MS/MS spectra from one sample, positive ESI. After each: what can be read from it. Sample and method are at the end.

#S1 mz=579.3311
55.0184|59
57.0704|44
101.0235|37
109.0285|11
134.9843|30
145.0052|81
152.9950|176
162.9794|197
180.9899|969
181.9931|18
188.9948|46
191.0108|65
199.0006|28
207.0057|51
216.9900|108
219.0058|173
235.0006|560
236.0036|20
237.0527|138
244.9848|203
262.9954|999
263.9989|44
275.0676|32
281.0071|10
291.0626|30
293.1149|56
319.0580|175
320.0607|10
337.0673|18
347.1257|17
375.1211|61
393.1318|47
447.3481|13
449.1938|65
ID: Ion formula probably C28H52O10P+. Confidence 0.67. Elutes at 8.1 min.
Peak formulas, by exact mass: 55.0184 C3H3O+; 57.0704 C4H9+; 145.0052 C5H6O3P+; 152.9950 C3H6O5P+; 162.9794 C4H4O5P+; 180.9899 C4H6O6P+; 188.9948 C6H6O5P+; 191.0108 C6H8O5P+; 207.0057 C6H8O6P+; 216.9900 C7H6O6P+; 219.0058 C7H8O6P+; 235.0006 C7H8O7P+; 237.0527 C8H14O6P+; 244.9848 C8H6O7P+; 262.9954 C8H8O8P+; 293.1149 C12H22O6P+; 393.1318 C16H26O9P+ (C12H26O lost); 449.1938 C20H34O9P+ (C8H18O lost)

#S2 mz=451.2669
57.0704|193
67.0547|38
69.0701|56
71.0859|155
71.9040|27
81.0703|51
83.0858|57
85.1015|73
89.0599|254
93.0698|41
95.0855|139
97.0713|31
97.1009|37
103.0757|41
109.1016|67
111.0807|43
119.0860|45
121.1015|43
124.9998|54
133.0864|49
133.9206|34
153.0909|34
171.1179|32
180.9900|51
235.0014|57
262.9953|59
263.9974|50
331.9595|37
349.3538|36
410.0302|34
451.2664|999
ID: Small ions: 133.0864 C6H13O3+, 121.1015 C9H13+, 119.0860 C9H11+, 111.0807 C7H11O+, 109.1016 C8H13+, 103.0757 C5H11O2+, 97.1009 C7H13+, 95.0855 C7H11+, 93.0698 C7H9+, 89.0599 C4H9O2+, 85.1015 C6H13+, 83.0858 C6H11+, 81.0703 C6H9+, 71.0859 C5H11+, 69.0701 C5H9+, 67.0547 C5H7+, 57.0704 C4H9+. Candidate ion formulas, none certain: C23H40NaO7+ (score 0.20, explains 91%). Elutes at 8.0 min.

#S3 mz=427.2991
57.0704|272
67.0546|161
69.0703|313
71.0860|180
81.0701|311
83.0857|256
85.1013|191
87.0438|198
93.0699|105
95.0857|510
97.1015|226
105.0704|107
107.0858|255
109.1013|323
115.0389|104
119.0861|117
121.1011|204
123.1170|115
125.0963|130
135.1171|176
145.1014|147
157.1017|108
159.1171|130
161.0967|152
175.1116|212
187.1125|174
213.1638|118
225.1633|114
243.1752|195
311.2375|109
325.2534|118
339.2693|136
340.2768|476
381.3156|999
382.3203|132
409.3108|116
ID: Small ions: 159.1171 C12H15+, 157.1017 C12H13+, 145.1014 C11H13+, 135.1171 C10H15+, 125.0963 C8H13O+, 123.1170 C9H15+, 121.1011 C9H13+, 119.0861 C9H11+, 115.0389 C5H7O3+, 109.1013 C8H13+, 107.0858 C8H11+, 105.0704 C8H9+, 97.1015 C7H13+, 95.0857 C7H11+, 93.0699 C7H9+, 87.0438 C4H7O2+, 85.1013 C6H13+, 83.0857 C6H11+, 81.0701 C6H9+, 71.0860 C5H11+, 69.0703 C5H9+, 67.0546 C5H7+, 57.0704 C4H9+. Elutes at 7.9 min.

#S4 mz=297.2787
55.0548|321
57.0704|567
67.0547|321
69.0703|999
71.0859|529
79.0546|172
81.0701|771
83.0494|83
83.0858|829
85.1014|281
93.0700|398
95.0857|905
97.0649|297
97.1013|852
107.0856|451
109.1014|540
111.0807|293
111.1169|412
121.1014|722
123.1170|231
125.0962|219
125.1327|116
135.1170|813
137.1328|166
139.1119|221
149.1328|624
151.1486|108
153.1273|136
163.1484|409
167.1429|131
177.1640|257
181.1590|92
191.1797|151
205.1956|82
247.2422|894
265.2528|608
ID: A weak lead: FA 18:1 methyl ester, C19H36O2, [M+H]+. Confidence 0.65. Elutes at 8.0 min.
Peak formulas, by exact mass: 55.0548 C4H7+; 57.0704 C4H9+; 67.0547 C5H7+; 69.0703 C5H9+; 71.0859 C5H11+; 79.0546 C6H7+; 81.0701 C6H9+; 83.0494 C5H7O+; 83.0858 C6H11+; 85.1014 C6H13+; 93.0700 C7H9+; 95.0857 C7H11+; 97.0649 C6H9O+; 97.1013 C7H13+; 107.0856 C8H11+ (C11H26O2 lost); 109.1014 C8H13+ (C11H24O2 lost); 111.0807 C7H11O+ (C12H26O lost); 111.1169 C8H15+ (C11H22O2 lost); 121.1014 C9H13+ (C10H24O2 lost); 123.1170 C9H15+ (C10H22O2 lost); 125.0962 C8H13O+ (C11H24O lost); 125.1327 C9H17+ (C10H20O2 lost); 135.1170 C10H15+ (C9H22O2 lost); 137.1328 C10H17+ (C9H20O2 lost); 139.1119 C9H15O+ (C10H22O lost); 149.1328 C11H17+ (C8H20O2 lost); 151.1486 C11H19+ (C8H18O2 lost); 153.1273 C10H17O+ (C9H20O lost); 163.1484 C12H19+ (C7H18O2 lost); 167.1429 C11H19O+ (C8H18O lost); 181.1590 C12H21O+ (C7H16O lost); 247.2422 C18H31+ (CH6O2 lost); 265.2528 C18H33O+ (CH4O lost)

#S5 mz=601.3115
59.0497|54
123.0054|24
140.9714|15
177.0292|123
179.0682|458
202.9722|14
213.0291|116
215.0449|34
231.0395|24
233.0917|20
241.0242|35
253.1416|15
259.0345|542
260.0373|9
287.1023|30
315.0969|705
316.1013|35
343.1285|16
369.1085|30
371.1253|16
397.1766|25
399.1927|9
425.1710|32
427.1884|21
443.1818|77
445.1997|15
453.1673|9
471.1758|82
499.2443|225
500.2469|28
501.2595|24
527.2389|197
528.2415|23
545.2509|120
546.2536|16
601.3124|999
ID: Likely formula C28H51O10P ([M+Na]+, ion C28H51NaO10P+). Confidence 0.83. Elutes at 8.1 min.
Peak formulas, by exact mass: 59.0497 C3H7O+; 177.0292 C4H11NaO4P+; 179.0682 C8H12NaO3+; 213.0291 C7H11NaO4P+; 215.0449 C7H13NaO4P+; 241.0242 C8H11NaO5P+; 259.0345 C8H13NaO6P+; 287.1023 C11H21NaO5P+; 315.0969 C12H21NaO6P+; 369.1085 C15H23NaO7P+; 425.1710 C19H31NaO7P+ (C9H20O3 lost); 443.1818 C19H33NaO8P+ (C9H18O2 lost); 471.1758 C20H33NaO9P+ (C8H18O lost); 499.2443 C23H41NaO8P+ (C5H10O2 lost); 527.2389 C24H41NaO9P+ (C4H10O lost); 545.2509 C24H43NaO10P+ (C4H8 lost); 601.3124 precursor

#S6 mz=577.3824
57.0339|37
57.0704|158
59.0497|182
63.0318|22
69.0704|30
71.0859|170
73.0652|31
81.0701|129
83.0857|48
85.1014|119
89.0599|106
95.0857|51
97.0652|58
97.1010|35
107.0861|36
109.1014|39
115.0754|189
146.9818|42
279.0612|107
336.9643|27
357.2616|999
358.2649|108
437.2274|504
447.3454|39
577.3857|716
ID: Ion formula probably C28H59NaO8P+. Another ion of the same compound would help confirm this. Confidence 0.66. Elutes at 7.9 min.
Peak formulas, by exact mass: 57.0704 C4H9+; 59.0497 C3H7O+; 71.0859 C5H11+; 81.0701 C6H9+; 83.0857 C6H11+; 85.1014 C6H13+; 95.0857 C7H11+; 97.0652 C6H9O+; 115.0754 C6H11O2+; 146.9818 C2H5NaO4P+; 279.0612 C8H17NaO7P+; 357.2616 C18H38NaO5+; 437.2274 C18H39NaO8P+ (C10H20 lost); 577.3857 precursor

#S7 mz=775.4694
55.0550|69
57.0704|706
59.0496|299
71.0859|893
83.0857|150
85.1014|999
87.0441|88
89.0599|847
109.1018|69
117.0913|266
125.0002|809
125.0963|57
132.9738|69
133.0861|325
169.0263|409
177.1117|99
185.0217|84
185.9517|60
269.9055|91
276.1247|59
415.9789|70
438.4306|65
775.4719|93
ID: Small ions: 133.0861 C6H13O3+, 125.0963 C8H13O+, 117.0913 C6H13O2+, 109.1018 C8H13+, 89.0599 C4H9O2+, 87.0441 C4H7O2+, 85.1014 C6H13+, 83.0857 C6H11+, 71.0859 C5H11+, 59.0496 C3H7O+, 57.0704 C4H9+, 55.0550 C4H7+. Elutes at 8.0 min.

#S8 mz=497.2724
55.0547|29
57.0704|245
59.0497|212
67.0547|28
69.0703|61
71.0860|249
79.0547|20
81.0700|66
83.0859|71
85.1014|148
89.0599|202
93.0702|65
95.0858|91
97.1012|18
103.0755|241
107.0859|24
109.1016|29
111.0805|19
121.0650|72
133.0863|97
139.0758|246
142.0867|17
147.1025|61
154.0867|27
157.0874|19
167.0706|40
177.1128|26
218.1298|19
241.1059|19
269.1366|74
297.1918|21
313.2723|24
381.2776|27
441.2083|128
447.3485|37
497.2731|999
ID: Ion formula probably C24H42NaO9+. Another ion of the same compound would help confirm this. Confidence 0.52. Elutes at 8.0 min.
Peak formulas, by exact mass: 55.0547 C4H7+; 57.0704 C4H9+; 59.0497 C3H7O+; 67.0547 C5H7+; 69.0703 C5H9+; 71.0860 C5H11+; 79.0547 C6H7+; 81.0700 C6H9+; 83.0859 C6H11+; 85.1014 C6H13+; 89.0599 C4H9O2+; 93.0702 C7H9+; 95.0858 C7H11+; 97.1012 C7H13+; 103.0755 C5H11O2+; 107.0859 C8H11+; 109.1016 C8H13+; 111.0805 C7H11O+; 121.0650 C8H9O+; 133.0863 C6H13O3+; 139.0758 C8H11O2+; 147.1025 C7H15O3+; 167.0706 C9H11O3+; 177.1128 C8H17O4+; 241.1059 C10H18NaO5+; 269.1366 C12H22NaO5+; 297.1918 C13H29O7+; 497.2731 precursor

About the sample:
Organism: Homo sapiens
MS platform: Q Exactive
Method: C18 RP-UHPLC Q Exactive positive
Material: feces
Extract: 90% methanol
Swab type: S2
Project: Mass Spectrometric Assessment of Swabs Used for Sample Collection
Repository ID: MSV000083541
